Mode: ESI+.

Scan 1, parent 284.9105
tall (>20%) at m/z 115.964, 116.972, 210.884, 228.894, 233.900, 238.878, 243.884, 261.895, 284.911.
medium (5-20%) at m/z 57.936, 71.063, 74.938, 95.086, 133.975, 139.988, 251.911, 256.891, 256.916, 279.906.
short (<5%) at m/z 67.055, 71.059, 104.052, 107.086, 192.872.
Reads as inorganic or metal-containing ion. RT 6.5 min.

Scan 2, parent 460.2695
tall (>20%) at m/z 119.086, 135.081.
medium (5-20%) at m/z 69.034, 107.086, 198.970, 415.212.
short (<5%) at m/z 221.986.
Small ions: 119.086 C9H11+, 107.086 C8H11+, 69.034 C4H5O+. No formula scored well. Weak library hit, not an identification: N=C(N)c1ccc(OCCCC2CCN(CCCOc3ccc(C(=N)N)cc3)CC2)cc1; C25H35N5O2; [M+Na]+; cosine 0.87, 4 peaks. RT 6.5 min.

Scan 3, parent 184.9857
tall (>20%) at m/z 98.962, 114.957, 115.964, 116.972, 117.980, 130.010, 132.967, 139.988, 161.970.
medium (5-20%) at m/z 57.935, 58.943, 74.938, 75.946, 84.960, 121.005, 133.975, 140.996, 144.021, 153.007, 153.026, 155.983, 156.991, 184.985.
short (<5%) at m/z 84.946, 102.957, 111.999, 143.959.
Reads as inorganic or metal-containing ion. RT 6.5 min.

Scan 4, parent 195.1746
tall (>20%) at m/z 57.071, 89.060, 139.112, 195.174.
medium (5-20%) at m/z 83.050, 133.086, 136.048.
Mass differences fit C4H8 to 139.112. Peaks explained: 139.112 C9H15O+, 83.050 C5H7O+, 57.071 C4H9+. Ion C13H23O+, likely [M+H]+ of C13H22O; structure open. RT 6.6 min.

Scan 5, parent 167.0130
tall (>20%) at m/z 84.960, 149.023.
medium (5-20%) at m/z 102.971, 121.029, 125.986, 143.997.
Reads as inorganic or metal-containing ion. A better scan would help confirm this. RT 6.6 min.

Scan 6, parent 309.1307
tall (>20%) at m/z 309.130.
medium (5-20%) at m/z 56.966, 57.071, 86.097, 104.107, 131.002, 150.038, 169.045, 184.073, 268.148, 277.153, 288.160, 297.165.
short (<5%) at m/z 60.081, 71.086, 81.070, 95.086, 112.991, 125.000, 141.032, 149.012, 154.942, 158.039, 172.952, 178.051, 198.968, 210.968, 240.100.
Small ions: 104.107 C5H14NO+, 86.097 C5H12N+, 57.071 C4H9+. Often a marker: 104.107 (choline); isomers are possible. No formula scored well. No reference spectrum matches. RT 6.6 min.

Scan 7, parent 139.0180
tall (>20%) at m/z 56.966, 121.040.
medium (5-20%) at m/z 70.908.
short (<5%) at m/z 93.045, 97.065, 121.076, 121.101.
Reads as calcium adduct ion (CaC4H7N2O+). A better scan would help confirm this. RT 6.6 min.

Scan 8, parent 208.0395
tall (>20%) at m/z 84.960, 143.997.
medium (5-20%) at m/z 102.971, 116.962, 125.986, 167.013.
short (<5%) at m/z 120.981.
Reads as calcium adduct ion (CaC7H10N3O2+). RT 6.7 min.

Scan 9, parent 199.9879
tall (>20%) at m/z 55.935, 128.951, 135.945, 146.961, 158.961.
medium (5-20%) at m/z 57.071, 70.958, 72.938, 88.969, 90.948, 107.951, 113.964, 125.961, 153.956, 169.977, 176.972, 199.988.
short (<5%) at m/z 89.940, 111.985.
Reads as inorganic or metal-containing ion. RT 6.7 min.

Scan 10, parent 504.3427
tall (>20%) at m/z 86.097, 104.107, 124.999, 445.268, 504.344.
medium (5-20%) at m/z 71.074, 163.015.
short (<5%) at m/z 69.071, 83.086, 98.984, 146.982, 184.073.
A weak lead: LPC O-16:0, C24H52NO6P, [M+Na]+. Another ion of the same compound would help confirm this. RT 6.7 min.

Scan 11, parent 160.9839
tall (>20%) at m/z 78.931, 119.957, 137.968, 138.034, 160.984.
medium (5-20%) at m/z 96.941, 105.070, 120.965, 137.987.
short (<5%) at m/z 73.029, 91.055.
Reads as inorganic or metal-containing ion. RT 6.7 min.

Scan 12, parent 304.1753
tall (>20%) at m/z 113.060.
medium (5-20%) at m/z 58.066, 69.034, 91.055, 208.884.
Assigned ions: 113.060 C6H9O2+, 91.055 C7H7+, 69.034 C4H5O+. [M+NH4]+ of C14H22O6, probably C=C(C)C(=O)OCCOCCOCCOC(=O)C(=C)C. RT 6.7 min.
Possible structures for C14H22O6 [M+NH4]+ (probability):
C=C(C)C(=O)OCCOCCOCCOC(=O)C(=C)C, p=0.73
not listed, p=0.27

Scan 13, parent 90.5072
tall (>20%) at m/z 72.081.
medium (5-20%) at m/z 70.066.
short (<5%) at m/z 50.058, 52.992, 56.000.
No formula scored well. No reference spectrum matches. RT 6.7 min.

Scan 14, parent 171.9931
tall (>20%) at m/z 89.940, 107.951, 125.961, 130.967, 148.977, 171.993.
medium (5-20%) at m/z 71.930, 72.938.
Reads as inorganic or metal-containing ion. RT 6.8 min.

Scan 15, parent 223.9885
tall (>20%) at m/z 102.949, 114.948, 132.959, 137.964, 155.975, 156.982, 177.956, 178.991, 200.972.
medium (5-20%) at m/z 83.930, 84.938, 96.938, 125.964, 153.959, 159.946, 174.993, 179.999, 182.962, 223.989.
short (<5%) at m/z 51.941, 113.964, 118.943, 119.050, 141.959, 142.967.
Reads as inorganic or metal-containing ion. RT 6.8 min.

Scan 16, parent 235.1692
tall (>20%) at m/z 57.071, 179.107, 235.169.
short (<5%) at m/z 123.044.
Mass differences fit C4H8 to 179.107. Main product ions: 179.107 C11H15O2+, 123.044 C7H7O2+, 57.071 C4H9+. [M+H]+ of C15H22O2, probably 3,5-Ditert-butyl-4-hydroxybenzaldehyde, CC(C)(C)c1cc(C=O)cc(C(C)(C)C)c1O. RT 6.8 min.
Possible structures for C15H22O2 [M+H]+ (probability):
3,5-Ditert-butyl-4-hydroxybenzaldehyde, CC(C)(C)c1cc(C=O)cc(C(C)(C)C)c1O, p=0.88
3,5-Di-tert-butylsalicylaldehyde, CC(C)(C)c1cc(C=O)c(O)c(C(C)(C)C)c1, p=0.06
not listed, p=0.06

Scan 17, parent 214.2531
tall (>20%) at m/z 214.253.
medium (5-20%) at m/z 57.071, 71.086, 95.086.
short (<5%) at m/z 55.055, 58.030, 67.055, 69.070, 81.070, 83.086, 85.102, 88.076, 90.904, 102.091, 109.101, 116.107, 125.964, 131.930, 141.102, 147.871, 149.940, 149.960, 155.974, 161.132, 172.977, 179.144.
Fragments: 85.102 C6H13+, 83.086 C6H11+, 71.086 C5H11+, 69.070 C5H9+, 57.071 C4H9+, 55.055 C4H7+. Composition C14H32N+; not identified further. RT 6.8 min.

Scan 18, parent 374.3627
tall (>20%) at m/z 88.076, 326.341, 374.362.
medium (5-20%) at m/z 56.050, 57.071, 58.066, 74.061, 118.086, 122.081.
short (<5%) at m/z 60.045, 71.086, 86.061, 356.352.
Assigned ions: 326.341 C21H44NO+, 88.076 C4H10NO+, 56.050 C3H6N+. [M+H]+ of C22H47NO3; a weak lead is N,N-bis(2-hydroxyethyl)octadecan-1-amine oxide, CCCCCCCCCCCCCCCCCC[N+]([O-])(CCO)CCO or something close to it. Class: Organonitrogen compounds. RT 6.8 min.
Possible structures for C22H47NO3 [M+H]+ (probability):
N,N-bis(2-hydroxyethyl)octadecan-1-amine oxide, CCCCCCCCCCCCCCCCCC[N+]([O-])(CCO)CCO, p=0.60
not listed, p=0.40

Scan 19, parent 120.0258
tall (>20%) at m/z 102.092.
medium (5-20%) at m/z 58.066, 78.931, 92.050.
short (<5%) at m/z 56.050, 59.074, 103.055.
No formula scored well. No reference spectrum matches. RT 6.9 min.

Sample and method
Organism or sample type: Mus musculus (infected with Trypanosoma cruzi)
MS platform: Q Exactive
Sample: material: blood plasma; run type: standard; extract: methanol (100%); method: polar C18, positive mode, Q Exactive
Dataset: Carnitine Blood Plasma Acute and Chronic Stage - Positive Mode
